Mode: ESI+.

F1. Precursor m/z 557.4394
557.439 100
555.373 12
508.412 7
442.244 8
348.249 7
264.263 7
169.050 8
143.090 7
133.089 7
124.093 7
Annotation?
Best ion formula, uncertain: C30H62NaO7+. This ion alone may not settle the call. Elutes at 10.2 min.

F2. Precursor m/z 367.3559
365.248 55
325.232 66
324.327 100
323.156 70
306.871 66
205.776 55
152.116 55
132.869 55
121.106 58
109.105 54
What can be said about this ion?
Best ion formula, uncertain: C24H47O2+. Much of the strong signal is not assigned to this ion. Elutes at 10.2 min.

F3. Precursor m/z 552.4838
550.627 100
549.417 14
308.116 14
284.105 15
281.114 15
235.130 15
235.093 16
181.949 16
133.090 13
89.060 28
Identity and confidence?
Best ion formula, uncertain: C30H66NO7+. A better scan would help confirm this. Much of the strong signal is not assigned to this ion. Elutes at 10.2 min.

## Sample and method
Source: Mus musculus
MS platform: maXis
Genotype: specific pathogen free
Extract: ethanol-water (9:1)
Sex: female
Health: healthy
Method: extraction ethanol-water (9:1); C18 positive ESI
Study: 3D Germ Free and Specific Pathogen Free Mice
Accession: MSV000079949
